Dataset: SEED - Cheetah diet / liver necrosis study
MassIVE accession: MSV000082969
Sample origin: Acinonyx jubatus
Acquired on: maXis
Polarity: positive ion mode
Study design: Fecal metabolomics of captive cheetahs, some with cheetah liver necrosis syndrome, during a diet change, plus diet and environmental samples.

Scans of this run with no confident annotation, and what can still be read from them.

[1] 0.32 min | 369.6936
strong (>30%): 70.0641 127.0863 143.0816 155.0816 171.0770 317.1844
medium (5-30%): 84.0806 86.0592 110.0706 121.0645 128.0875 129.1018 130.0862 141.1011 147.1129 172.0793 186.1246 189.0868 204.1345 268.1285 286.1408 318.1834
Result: Low-mass fragments fit 86.0592 C4H8NO+, 84.0806 C5H10N+, 70.0641 C4H8N+. Possible markers: 70.0641 (proline immonium). No confident formula. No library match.

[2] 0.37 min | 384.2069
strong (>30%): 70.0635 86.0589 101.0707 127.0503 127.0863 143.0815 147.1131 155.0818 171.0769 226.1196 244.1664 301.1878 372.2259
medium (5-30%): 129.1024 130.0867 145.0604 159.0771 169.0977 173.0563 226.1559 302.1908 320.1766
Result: Low-mass fragments fit 101.0707 C4H9N2O+, 86.0589 C4H8NO+, 70.0635 C4H8N+. Possible markers: 70.0635 (proline immonium). Tentative formulas, best first: C22H27FN3O2+ (95% of fragment height). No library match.

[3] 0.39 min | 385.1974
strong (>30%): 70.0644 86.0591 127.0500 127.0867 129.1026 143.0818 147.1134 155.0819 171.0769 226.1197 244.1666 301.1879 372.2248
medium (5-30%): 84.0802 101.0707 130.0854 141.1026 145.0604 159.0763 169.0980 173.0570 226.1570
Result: Low-mass fragments fit 101.0707 C4H9N2O+, 86.0591 C4H8NO+, 84.0802 C5H10N+, 70.0644 C4H8N+. Possible markers: 84.0802 (lysine or pipecolate immonium), 70.0644 (proline immonium). Tentative formulas, best first: C18H29N2O7+ (95% of fragment height). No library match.

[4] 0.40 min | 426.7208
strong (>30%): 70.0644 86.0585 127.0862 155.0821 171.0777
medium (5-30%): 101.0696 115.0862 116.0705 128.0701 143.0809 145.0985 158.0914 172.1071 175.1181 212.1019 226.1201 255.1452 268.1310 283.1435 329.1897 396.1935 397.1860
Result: Low-mass fragments fit 116.0705 C5H10NO2+, 115.0862 C5H11N2O+, 101.0696 C4H9N2O+, 86.0585 C4H8NO+, 70.0644 C4H8N+. Possible markers: 70.0644 (proline immonium). No confident formula. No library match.

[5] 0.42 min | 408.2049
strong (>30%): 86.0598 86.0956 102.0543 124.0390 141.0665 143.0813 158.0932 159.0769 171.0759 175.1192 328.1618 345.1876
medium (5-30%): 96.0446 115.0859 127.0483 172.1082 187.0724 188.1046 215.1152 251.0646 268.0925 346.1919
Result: Low-mass fragments fit 115.0859 C5H11N2O+, 102.0543 C4H8NO2+, 86.0956 C5H12N+, 86.0598 C4H8NO+. Possible markers: 86.0956 (leucine or isoleucine immonium). No confident formula. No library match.

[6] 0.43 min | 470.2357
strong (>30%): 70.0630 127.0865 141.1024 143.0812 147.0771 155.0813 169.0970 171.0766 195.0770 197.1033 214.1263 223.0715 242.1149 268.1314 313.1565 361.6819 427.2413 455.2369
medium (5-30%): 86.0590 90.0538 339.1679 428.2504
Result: Low-mass fragments fit 90.0538 C3H8NO2+, 86.0590 C4H8NO+, 70.0630 C4H8N+. Possible markers: 70.0630 (proline immonium). No confident formula. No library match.

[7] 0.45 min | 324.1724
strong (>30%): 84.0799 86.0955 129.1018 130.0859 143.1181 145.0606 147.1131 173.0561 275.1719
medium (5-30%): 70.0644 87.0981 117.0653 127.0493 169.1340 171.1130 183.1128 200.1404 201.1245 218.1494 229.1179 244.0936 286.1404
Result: Low-mass fragments fit 86.0955 C5H12N+, 84.0799 C5H10N+, 70.0644 C4H8N+. Possible markers: 86.0955 (leucine or isoleucine immonium), 84.0799 (lysine or pipecolate immonium). No confident formula. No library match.

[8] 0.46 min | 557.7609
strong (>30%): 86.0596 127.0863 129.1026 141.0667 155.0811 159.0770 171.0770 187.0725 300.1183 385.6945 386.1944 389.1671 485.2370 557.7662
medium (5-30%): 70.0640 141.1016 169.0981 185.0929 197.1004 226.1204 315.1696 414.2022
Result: Low-mass fragments fit 86.0596 C4H8NO+, 70.0640 C4H8N+. Possible markers: 70.0640 (proline immonium). No confident formula. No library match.

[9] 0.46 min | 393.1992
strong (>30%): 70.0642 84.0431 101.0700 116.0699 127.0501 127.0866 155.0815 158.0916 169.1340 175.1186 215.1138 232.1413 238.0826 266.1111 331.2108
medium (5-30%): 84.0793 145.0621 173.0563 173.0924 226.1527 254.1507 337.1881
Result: Low-mass fragments fit 116.0699 C5H10NO2+, 101.0700 C4H9N2O+, 84.0793 C5H10N+, 70.0642 C4H8N+. Possible markers: 84.0793 (lysine or pipecolate immonium), 70.0642 (proline immonium). No confident formula. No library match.

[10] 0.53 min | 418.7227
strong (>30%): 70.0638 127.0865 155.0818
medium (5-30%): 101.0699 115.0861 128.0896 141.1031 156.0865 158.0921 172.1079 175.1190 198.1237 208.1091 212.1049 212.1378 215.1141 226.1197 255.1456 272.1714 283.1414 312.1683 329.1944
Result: Low-mass fragments fit 115.0861 C5H11N2O+, 101.0699 C4H9N2O+, 70.0638 C4H8N+. Possible markers: 70.0638 (proline immonium). No confident formula. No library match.

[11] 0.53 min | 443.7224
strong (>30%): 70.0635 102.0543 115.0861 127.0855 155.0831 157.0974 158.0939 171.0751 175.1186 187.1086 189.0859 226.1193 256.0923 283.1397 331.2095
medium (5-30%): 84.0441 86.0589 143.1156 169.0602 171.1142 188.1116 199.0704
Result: Low-mass fragments fit 115.0861 C5H11N2O+, 102.0543 C4H8NO2+, 86.0589 C4H8NO+, 70.0635 C4H8N+. Possible markers: 70.0635 (proline immonium). No confident formula. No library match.

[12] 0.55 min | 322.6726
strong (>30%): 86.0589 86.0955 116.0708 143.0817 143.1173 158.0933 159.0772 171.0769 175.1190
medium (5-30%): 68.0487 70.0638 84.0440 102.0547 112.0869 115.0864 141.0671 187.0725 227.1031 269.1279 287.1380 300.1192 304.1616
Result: Low-mass fragments fit 116.0708 C5H10NO2+, 115.0864 C5H11N2O+, 102.0547 C4H8NO2+, 86.0955 C5H12N+, 86.0589 C4H8NO+, 70.0638 C4H8N+. Possible markers: 86.0955 (leucine or isoleucine immonium), 70.0638 (proline immonium). No confident formula. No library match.

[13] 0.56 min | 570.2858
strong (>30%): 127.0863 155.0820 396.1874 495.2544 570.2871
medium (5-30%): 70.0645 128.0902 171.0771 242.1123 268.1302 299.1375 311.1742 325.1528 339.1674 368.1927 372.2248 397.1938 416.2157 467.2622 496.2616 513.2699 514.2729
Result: Precursor loses C2H5NO2 to 495.2544. Low-mass fragments fit 70.0645 C4H8N+. No confident formula. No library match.

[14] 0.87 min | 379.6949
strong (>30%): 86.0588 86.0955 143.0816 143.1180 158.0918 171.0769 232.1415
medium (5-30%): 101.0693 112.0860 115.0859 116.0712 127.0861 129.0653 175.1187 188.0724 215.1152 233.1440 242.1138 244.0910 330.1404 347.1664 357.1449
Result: Low-mass fragments fit 116.0712 C5H10NO2+, 115.0859 C5H11N2O+, 101.0693 C4H9N2O+, 86.0955 C5H12N+, 86.0588 C4H8NO+. Possible markers: 86.0955 (leucine or isoleucine immonium). No confident formula. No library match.

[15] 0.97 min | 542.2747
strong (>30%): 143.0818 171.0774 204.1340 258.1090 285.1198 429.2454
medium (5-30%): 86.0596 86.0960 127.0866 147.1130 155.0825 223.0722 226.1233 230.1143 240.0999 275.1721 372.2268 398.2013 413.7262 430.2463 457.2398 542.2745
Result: Low-mass fragments fit 86.0960 C5H12N+, 86.0596 C4H8NO+. No confident formula. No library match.
